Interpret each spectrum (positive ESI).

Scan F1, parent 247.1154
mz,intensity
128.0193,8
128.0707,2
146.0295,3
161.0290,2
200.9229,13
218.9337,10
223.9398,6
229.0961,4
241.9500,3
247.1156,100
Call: Small ions: 128.0707 C6H10NO2+. No formula scored well. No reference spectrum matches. Elutes at 1.0 min.

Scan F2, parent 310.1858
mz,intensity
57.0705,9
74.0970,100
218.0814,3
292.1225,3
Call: Small ions: 74.0970 C4H12N+, 57.0705 C4H9+. Tentative formulas, best first: C13H28NO7+ 0.52. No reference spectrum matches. Elutes at 1.9 min.

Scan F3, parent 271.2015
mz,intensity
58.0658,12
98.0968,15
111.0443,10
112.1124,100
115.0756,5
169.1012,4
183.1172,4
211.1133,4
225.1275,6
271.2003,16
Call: C14H27N2O3+; most likely C14H26N2O3 as [M+H]+. No structure assigned. (p = 0.83). Elutes at 5.0 min.
Assigned peaks: 58.0658 = C3H8N+ | 98.0968 = C6H12N+ | 111.0443 = C6H7O2+ | 112.1124 = C7H14N+ | 115.0756 = C6H11O2+ | 271.2003 = C14H27N2O3+ precursor

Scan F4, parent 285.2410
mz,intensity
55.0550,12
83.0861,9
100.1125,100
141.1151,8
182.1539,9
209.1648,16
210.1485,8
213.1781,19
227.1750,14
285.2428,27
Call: Small ions: 83.0861 C6H11+. No formula scored well. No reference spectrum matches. Elutes at 2.5 min.

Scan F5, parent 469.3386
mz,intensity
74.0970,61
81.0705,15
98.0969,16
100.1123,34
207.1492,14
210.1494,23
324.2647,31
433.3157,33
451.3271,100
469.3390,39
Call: C24H45N4O5+; most likely C24H44N4O5 as [M+H]+. No structure assigned. (p = 0.88). Elutes at 3.3 min.
Assigned peaks: 74.0970 = C4H12N+ | 81.0705 = C6H9+ | 98.0969 = C6H12N+ | 100.1123 = C6H14N+ | 207.1492 = C12H19N2O+ | 210.1494 = C12H20NO2+ | 324.2647 = C18H34N3O2+ | 469.3390 = C24H45N4O5+ precursor

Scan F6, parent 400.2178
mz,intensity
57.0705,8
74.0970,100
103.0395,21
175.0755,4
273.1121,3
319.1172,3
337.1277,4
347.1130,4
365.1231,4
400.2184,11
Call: Ion formula probably C16H34NO10+. The call may need more than this one scan. (p = 0.66). Elutes at 2.7 min.
Assigned peaks: 57.0705 = C4H9+ | 103.0395 = C4H7O3+ | 175.0755 = C11H11O2+ | 400.2184 = C16H34NO10+ precursor

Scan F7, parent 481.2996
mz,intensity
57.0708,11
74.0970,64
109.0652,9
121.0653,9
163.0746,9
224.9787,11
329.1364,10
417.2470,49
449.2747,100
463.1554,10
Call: Precursor loses CH4O to 449.2747. Small ions: 121.0653 C8H9O+, 109.0652 C7H9O+, 74.0970 C4H12N+. No formula scored well. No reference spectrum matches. Elutes at 3.6 min.

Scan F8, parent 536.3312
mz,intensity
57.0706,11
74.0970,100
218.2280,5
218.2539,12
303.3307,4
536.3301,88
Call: [M+Na]+ of C26H47N3O7; a weak lead is COC(=O)CCCCCNC(=O)CCCCCNC(=O)CCCCCNC(=O)CCCCC(=O)OC or something close to it. Likely class: Fatty Acyls. Another ion of the same compound would help confirm this. (p = 0.51). Elutes at 6.1 min.
Assigned peaks: 57.0706 = C4H9+ | 74.0970 = C4H12N+ | 536.3301 = C26H47N3NaO7+ precursor

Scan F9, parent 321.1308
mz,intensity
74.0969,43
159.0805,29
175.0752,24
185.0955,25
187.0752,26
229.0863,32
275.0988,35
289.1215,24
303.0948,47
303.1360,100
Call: Small ions: 159.0805 C11H11O+, 74.0969 C4H12N+. No formula scored well. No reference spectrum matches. Elutes at 2.2 min.

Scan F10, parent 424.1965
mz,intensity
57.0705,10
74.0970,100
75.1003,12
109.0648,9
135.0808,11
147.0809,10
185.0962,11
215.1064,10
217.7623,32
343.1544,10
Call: Ion formula probably C21H30NO8+. (p = 0.66). Elutes at 5.1 min.
Assigned peaks: 57.0705 = C4H9+ | 109.0648 = C7H9O+ | 135.0808 = C9H11O+ | 147.0809 = C10H11O+ | 185.0962 = C13H13O+ | 215.1064 = C14H15O2+ | 343.1544 = C20H23O5+

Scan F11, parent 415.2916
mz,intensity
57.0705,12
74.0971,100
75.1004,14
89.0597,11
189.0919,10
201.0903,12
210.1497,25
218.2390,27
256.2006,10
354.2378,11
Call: Ion formula C20H39N4O5+; adduct and structure open. A better scan would help confirm this. (p = 0.92). Elutes at 3.2 min.
Assigned peaks: 57.0705 = C4H9+ | 74.0971 = C4H12N+ | 189.0919 = C12H13O2+ | 201.0903 = C11H11N3O+• | 210.1497 = C12H20NO2+

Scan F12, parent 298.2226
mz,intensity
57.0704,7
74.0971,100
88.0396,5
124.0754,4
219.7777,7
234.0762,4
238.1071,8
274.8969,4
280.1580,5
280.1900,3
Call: Small ions: 74.0971 C4H12N+, 57.0704 C4H9+. No formula scored well. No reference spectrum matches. Elutes at 1.1 min.

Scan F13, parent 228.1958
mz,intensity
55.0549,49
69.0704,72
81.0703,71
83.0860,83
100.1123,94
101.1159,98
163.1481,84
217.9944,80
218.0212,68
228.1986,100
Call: Ion formula C13H26NO2+; adduct and structure open. (p = 0.96). Elutes at 6.8 min.
Assigned peaks: 55.0549 = C4H7+ | 69.0704 = C5H9+ | 81.0703 = C6H9+ | 83.0860 = C6H11+ | 100.1123 = C6H14N+ | 163.1481 = C12H19+ | 228.1986 = C13H26NO2+ precursor

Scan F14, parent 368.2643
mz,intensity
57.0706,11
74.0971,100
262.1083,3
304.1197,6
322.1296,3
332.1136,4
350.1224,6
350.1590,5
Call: Small ions: 74.0971 C4H12N+. Tentative formulas, best first: C17H38NO7+ 0.29. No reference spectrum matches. Elutes at 3.4 min.

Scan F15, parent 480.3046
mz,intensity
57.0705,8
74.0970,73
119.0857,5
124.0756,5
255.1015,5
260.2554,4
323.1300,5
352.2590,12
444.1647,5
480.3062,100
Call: C23H43N3NaO6+; most likely C23H43N3O6 as [M+Na]+. No structure assigned. Another ion of the same compound would help confirm this. (p = 0.85). Elutes at 4.0 min.
Assigned peaks: 57.0705 = C4H9+ | 74.0970 = C4H12N+ | 119.0857 = C9H11+ | 124.0756 = C7H10NO+ | 255.1015 = C16H15O3+ | 480.3062 = C23H43N3NaO6+ precursor

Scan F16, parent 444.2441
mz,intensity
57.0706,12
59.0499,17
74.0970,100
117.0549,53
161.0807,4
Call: Tentative formulas, best first: C18H38NO11+ 0.54. If C18H38NO11+: main product ions: 117.0549 C5H9O3+, 59.0499 C3H7O+, 57.0706 C4H9+. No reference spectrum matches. Elutes at 4.5 min.

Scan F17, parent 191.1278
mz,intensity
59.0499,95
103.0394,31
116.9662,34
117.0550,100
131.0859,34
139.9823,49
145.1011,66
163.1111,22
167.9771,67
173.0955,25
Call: C9H19O4+; most likely C9H18O4 as [M+H]+. No structure assigned. Elutes at 6.0 min.

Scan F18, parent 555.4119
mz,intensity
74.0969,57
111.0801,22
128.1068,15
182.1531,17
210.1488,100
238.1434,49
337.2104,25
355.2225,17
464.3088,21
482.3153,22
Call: Ion formula probably C29H55N4O6+. Another ion of the same compound would help confirm this. (p = 0.80). Elutes at 5.1 min.
Assigned peaks: 74.0969 = C4H12N+ | 111.0801 = C7H11O+ | 128.1068 = C7H14NO+ | 210.1488 = C12H20NO2+ | 238.1434 = C11H18N4O2+•

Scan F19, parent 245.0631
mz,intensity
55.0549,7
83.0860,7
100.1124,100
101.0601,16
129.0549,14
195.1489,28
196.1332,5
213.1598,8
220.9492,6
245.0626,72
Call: Small ions: 129.0549 C6H9O3+, 101.0601 C5H9O2+. No formula scored well. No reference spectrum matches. Elutes at 1.5 min.

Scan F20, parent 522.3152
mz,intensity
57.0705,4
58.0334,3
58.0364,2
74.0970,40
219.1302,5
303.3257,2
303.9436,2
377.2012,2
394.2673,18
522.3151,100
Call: C25H45N3NaO7+; most likely C25H45N3O7 as [M+Na]+. No structure assigned. Likely class: Fatty Acyls. Another ion of the same compound would help confirm this. (p = 0.89). Elutes at 5.2 min.
Assigned peaks: 57.0705 = C4H9+ | 74.0970 = C4H12N+ | 522.3151 = C25H45N3NaO7+ precursor

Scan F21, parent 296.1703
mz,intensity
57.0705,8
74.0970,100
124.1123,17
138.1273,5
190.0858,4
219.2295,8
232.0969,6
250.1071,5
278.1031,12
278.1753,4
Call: Small ions: 74.0970 C4H12N+, 57.0705 C4H9+. Tentative formulas, best first: C12H26NO7+ 0.45. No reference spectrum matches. Elutes at 1.5 min.

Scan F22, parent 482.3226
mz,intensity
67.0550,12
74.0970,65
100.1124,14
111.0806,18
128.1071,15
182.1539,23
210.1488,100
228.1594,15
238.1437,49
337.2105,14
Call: Ion formula probably C25H44N3O6+. (p = 0.84). Elutes at 5.1 min.
Assigned peaks: 67.0550 = C5H7+ | 74.0970 = C4H12N+ | 100.1124 = C6H14N+ | 111.0806 = C7H11O+ | 128.1071 = C7H14NO+ | 182.1539 = C11H20NO+ | 210.1488 = C12H20NO2+ | 228.1594 = C12H22NO3+ | 238.1437 = C13H20NO3+

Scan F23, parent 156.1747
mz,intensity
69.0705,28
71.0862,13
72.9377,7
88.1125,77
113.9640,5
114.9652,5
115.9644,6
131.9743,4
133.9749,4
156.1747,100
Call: Ion formula probably C10H22N+. The call may need more than this one scan. (p = 0.83). Elutes at 2.7 min.
Assigned peaks: 69.0705 = C5H9+ | 71.0862 = C5H11+ | 88.1125 = C5H14N+ | 156.1747 = C10H22N+ precursor

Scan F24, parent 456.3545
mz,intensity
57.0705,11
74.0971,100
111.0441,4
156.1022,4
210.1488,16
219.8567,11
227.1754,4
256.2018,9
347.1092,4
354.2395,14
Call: Small ions: 74.0971 C4H12N+, 57.0705 C4H9+. No formula scored well. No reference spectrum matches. Elutes at 3.0 min.

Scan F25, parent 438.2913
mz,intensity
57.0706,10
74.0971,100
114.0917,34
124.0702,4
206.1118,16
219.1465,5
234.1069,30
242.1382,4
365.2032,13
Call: Small ions: 114.0917 C6H12NO+, 74.0971 C4H12N+. No formula scored well. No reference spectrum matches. Elutes at 5.5 min.

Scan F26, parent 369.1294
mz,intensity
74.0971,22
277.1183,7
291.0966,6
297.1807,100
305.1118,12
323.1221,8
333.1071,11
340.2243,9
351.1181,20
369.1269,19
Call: Ion formula probably C16H21N2O8+. Another ion of the same compound would help confirm this. Elutes at 1.4 min.

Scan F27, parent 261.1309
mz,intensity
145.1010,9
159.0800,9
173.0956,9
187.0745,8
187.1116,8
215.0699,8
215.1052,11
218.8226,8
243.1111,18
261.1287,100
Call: No formula scored well. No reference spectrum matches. Elutes at 2.5 min.

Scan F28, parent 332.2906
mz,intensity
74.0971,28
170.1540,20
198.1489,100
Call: Small ions: 170.1540 C10H20NO+, 74.0971 C4H12N+. No formula scored well. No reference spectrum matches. Elutes at 4.6 min.

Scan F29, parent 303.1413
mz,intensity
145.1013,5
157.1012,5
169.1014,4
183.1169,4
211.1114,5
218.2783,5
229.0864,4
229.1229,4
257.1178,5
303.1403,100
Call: Reads as calcium adduct ion (CaC12H27N2O2S+). (p = 0.51). Elutes at 3.0 min.

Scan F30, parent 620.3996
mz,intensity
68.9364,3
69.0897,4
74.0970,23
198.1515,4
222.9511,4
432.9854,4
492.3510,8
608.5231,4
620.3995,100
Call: Ion formula probably C30H55N5NaO7+. Another ion of the same compound would help confirm this. Elutes at 4.4 min.

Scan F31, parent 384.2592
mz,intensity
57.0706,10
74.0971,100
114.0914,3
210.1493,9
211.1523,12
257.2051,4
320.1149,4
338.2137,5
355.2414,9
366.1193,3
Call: Small ions: 74.0971 C4H12N+. Tentative formulas, best first: C17H38NO8+ 0.37. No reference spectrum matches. Elutes at 3.0 min.

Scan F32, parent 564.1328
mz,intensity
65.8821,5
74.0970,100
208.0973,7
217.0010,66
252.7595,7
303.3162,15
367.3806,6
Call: Small ions: 74.0970 C4H12N+. Tentative formulas, best first: C29H26NO9S+ 0.28. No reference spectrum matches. Elutes at 0.3 min.

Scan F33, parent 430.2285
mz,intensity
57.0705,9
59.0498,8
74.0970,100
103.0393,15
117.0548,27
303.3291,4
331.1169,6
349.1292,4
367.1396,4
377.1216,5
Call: Ion formula C17H36NO11+; adduct and structure open. A better scan would help confirm this. (p = 0.98). Elutes at 3.8 min.
Assigned peaks: 57.0705 = C4H9+ | 59.0498 = C3H7O+ | 103.0393 = C4H7O3+ | 117.0548 = C5H9O3+

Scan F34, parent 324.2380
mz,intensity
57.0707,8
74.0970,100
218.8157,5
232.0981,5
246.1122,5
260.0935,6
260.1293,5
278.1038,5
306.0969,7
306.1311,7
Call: Ion formula probably C15H34NO6+. (p = 0.67). Elutes at 2.7 min.
Assigned peaks: 57.0707 = C4H9+ | 74.0970 = C4H12N+

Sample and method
Source given for the study: environmental samples
MS platform: Q Exactive
Preparation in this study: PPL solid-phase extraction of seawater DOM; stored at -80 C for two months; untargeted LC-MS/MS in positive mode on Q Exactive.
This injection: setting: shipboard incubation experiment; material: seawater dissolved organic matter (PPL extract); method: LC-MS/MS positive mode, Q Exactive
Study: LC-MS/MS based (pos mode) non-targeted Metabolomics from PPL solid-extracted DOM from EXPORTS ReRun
Tags: dom, EXPORTS, Marine Metabolomics
